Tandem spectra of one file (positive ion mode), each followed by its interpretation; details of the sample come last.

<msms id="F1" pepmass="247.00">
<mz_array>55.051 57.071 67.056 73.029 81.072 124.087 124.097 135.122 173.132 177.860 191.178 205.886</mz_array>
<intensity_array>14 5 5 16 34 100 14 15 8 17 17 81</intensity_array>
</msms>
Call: Likely inorganic or metal-containing ion. This scan alone may not settle the call. Confidence 0.78. RT 991 s.

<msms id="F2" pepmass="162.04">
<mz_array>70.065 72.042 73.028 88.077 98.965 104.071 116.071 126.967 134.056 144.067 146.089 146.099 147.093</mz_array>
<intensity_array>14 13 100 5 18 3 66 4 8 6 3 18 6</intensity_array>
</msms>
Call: No annotation. RT 991 s.

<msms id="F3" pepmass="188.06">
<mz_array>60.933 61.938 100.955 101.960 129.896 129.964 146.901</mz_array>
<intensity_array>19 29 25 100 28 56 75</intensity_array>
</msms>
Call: Likely inorganic or metal-containing ion. Confidence 0.80. RT 989 s.

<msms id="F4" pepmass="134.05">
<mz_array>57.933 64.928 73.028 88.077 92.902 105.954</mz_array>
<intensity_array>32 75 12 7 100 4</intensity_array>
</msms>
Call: Likely inorganic or metal-containing ion. Confidence 0.80. RT 989 s.

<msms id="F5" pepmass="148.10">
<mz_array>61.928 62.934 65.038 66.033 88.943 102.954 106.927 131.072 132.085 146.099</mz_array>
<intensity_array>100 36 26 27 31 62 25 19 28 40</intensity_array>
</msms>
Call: Likely inorganic or metal-containing ion. This scan alone may not settle the call. Confidence 0.78. RT 989 s.

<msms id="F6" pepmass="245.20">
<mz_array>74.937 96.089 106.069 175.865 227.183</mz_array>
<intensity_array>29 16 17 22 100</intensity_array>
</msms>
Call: Likely inorganic or metal-containing ion. This scan alone may not settle the call. Confidence 0.78. RT 991 s.

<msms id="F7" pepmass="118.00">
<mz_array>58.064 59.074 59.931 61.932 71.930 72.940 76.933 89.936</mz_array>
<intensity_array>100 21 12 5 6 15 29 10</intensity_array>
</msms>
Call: Likely inorganic or metal-containing ion. This scan alone may not settle the call. Confidence 0.78. RT 990 s.

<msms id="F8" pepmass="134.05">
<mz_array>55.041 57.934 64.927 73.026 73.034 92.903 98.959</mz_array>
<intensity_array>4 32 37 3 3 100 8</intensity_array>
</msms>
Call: Likely inorganic or metal-containing ion. Confidence 0.80. RT 991 s.

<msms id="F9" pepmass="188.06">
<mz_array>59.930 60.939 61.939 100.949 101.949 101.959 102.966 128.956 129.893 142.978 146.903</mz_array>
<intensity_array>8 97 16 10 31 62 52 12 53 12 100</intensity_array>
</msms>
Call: Likely inorganic or metal-containing ion. This scan alone may not settle the call. Confidence 0.78. RT 991 s.

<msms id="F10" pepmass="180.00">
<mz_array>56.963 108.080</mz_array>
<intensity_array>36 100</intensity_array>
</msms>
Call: Likely inorganic or metal-containing ion. This scan alone may not settle the call. Confidence 0.78. RT 988 s.

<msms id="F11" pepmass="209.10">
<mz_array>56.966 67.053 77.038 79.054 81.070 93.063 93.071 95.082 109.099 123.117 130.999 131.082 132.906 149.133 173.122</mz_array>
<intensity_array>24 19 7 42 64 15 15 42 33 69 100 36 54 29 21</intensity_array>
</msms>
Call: Likely inorganic or metal-containing ion. This scan alone may not settle the call. Confidence 0.78. RT 990 s.

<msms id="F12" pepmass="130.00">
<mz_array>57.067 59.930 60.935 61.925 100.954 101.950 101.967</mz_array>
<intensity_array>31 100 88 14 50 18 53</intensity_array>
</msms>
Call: Likely inorganic or metal-containing ion. Confidence 0.80. RT 990 s.

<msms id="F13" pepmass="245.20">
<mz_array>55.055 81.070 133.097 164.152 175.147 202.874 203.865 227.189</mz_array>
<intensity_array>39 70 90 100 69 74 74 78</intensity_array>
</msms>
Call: Likely inorganic or metal-containing ion. This scan alone may not settle the call. Confidence 0.78. RT 988 s.

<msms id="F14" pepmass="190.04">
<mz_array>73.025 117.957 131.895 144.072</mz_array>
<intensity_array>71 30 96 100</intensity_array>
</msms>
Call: Likely inorganic or metal-containing ion. This scan alone may not settle the call. Confidence 0.78. RT 991 s.

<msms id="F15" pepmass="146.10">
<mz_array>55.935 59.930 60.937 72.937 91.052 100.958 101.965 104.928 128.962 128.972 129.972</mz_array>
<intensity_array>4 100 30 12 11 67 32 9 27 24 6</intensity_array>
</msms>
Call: Likely inorganic or metal-containing ion. Confidence 0.80. RT 989 s.

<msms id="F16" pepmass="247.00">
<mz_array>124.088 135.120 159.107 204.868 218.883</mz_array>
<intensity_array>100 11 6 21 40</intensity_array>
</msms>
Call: Likely inorganic or metal-containing ion. This scan alone may not settle the call. Confidence 0.78. RT 988 s.

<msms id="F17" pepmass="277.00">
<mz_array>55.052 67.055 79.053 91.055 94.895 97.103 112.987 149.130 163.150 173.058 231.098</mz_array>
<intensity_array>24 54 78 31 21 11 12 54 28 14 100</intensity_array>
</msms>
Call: Likely inorganic or metal-containing ion. This scan alone may not settle the call. Confidence 0.78. RT 990 s.

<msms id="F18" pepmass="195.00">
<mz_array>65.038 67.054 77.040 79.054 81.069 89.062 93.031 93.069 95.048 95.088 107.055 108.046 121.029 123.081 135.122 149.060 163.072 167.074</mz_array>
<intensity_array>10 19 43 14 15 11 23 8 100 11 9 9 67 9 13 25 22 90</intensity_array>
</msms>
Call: No annotation. RT 988 s.

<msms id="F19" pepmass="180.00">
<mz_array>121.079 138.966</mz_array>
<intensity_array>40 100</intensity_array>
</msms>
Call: Likely inorganic or metal-containing ion. Confidence 0.80. RT 990 s.

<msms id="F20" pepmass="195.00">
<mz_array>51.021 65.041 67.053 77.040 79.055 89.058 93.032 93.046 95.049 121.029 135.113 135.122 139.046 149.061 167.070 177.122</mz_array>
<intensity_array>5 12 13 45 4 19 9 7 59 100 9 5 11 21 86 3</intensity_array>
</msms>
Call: Unassigned. RT 990 s.

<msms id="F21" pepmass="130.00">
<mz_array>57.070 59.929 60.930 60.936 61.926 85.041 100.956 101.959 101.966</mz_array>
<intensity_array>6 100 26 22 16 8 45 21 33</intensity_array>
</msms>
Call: Likely inorganic or metal-containing ion. Confidence 0.80. RT 988 s.

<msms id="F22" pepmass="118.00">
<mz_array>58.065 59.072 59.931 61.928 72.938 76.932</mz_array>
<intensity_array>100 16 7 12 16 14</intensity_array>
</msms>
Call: Likely inorganic or metal-containing ion. This scan alone may not settle the call. Confidence 0.78. RT 987 s.

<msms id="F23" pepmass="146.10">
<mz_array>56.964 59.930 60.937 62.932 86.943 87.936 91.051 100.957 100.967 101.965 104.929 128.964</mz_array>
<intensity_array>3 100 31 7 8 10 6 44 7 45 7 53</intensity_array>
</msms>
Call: Likely inorganic or metal-containing ion. Confidence 0.80. RT 987 s.

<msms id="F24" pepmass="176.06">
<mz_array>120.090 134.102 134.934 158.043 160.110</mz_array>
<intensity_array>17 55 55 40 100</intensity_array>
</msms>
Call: Likely inorganic or metal-containing ion. This scan alone may not settle the call. Confidence 0.78. RT 989 s.

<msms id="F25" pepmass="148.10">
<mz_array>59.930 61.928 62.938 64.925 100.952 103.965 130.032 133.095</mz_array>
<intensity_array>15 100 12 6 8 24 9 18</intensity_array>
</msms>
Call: Likely inorganic or metal-containing ion. This scan alone may not settle the call. Confidence 0.78. RT 992 s.

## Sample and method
Sample origin: Mus musculus
Instrument: ABI Sciex 5600 TripleTOF
Treatment: PCB126
Genotype: wild type
Material: serum
This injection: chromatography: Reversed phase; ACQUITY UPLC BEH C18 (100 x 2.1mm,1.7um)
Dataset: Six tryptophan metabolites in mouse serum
